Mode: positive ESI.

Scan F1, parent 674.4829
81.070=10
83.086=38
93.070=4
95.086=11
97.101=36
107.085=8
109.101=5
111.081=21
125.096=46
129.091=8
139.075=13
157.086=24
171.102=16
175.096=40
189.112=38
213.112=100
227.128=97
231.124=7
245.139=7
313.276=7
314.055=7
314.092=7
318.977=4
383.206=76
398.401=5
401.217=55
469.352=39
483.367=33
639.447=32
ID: Ion formula probably C36H68NO10+. Retention 11.3 min.
Fragment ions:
639.447 C36H63O9+ (loss of H2O + NH3)
469.352 C27H49O6+
401.217 C20H33O8+
245.139 C12H21O5+
231.124 C11H19O5+
227.128 C12H19O4+
213.112 C11H17O4+
189.112 C9H17O4+
175.096 C8H15O4+
171.102 C9H15O3+
157.086 C8H13O3+
139.075 C8H11O2+
129.091 C7H13O2+
125.096 C8H13O+
111.081 C7H11O+
109.101 C8H13+
107.085 C8H11+
97.101 C7H13+
95.086 C7H11+
93.070 C7H9+
83.086 C6H11+
81.070 C6H9+

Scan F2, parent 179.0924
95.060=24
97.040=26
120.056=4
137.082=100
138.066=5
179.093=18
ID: Ion C8H11N4O+, likely [M+H]+ of C8H10N4O; structure open. Estimated probability 0.81. Retention 12.1 min.
Fragment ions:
179.093 C8H11N4O+ precursor
138.066 C6H8N3O+ (loss of C2H3N)
137.082 C6H9N4+ (loss of C2H2O)
120.056 C6H6N3+ (loss of C2H5NO)
97.040 C4H5N2O+ (loss of C4H6N2)
95.060 C5H7N2+ (loss of C3H4N2O)

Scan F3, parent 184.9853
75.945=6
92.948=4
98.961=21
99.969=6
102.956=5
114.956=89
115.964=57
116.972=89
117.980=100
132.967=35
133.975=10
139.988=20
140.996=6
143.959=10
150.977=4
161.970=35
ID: Likely inorganic or metal-containing ion. Estimated probability 0.80. Retention 12.4 min.

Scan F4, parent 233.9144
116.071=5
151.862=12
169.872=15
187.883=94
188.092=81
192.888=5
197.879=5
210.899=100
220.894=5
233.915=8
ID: Likely inorganic or metal-containing ion. Estimated probability 0.80. Retention 12.7 min.

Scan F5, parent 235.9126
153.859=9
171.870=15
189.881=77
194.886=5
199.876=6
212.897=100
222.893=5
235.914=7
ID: Likely inorganic or metal-containing ion. Estimated probability 0.80. Retention 12.7 min.

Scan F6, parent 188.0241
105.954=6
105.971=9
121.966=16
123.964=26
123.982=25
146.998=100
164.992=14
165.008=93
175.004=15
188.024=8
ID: Reads as iron adduct ion (FeC5H12N2O2+). Estimated probability 0.81. Retention 12.8 min.

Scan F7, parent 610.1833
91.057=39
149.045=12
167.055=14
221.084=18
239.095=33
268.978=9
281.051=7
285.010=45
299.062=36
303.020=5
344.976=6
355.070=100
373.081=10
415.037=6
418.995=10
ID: Likely siloxane background ion. Estimated probability 0.95. Retention 12.8 min.

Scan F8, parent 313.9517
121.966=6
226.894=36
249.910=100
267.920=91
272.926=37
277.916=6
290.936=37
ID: Likely inorganic or metal-containing ion. Estimated probability 0.80. Retention 12.8 min.

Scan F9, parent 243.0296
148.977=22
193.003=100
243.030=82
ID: Likely metal adduct ion. Estimated probability 0.58. Retention 13.0 min.

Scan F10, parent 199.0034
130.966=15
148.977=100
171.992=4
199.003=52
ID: Likely inorganic or metal-containing ion. Estimated probability 0.80. Retention 13.0 min.

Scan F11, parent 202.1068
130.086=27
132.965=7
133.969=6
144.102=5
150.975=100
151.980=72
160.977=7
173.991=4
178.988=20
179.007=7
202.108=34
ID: Ion formula probably C9H16NO4+. A better scan would help confirm this. Much of the strong signal is not assigned to this ion. Retention 13.0 min.

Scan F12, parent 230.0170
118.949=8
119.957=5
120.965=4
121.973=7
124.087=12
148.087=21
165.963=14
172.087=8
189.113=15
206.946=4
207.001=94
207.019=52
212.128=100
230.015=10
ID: Not annotated. Retention 13.0 min.

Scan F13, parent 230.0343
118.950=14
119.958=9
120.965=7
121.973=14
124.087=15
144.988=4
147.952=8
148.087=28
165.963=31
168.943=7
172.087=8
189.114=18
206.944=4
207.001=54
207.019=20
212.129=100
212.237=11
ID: No confident match or formula. Retention 13.0 min.

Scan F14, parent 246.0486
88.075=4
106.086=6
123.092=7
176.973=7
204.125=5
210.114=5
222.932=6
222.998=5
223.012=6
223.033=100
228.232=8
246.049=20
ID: Likely metal adduct ion. Estimated probability 0.52. Retention 13.0 min.

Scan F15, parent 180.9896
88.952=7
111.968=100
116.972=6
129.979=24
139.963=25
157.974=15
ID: Likely inorganic or metal-containing ion. Estimated probability 0.80. Retention 13.0 min.

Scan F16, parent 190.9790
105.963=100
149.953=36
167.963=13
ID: Likely inorganic or metal-containing ion. Estimated probability 0.80. Retention 13.0 min.

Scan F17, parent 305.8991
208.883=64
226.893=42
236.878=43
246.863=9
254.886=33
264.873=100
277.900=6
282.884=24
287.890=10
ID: Likely inorganic or metal-containing ion. Estimated probability 0.80. Retention 13.0 min.

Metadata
Instrument: Q Exactive
Run details: run type: blank; method: Q Exactive
Study: 220420 CCEP2107JA EnvMetabOrbi
Keywords: Ocean
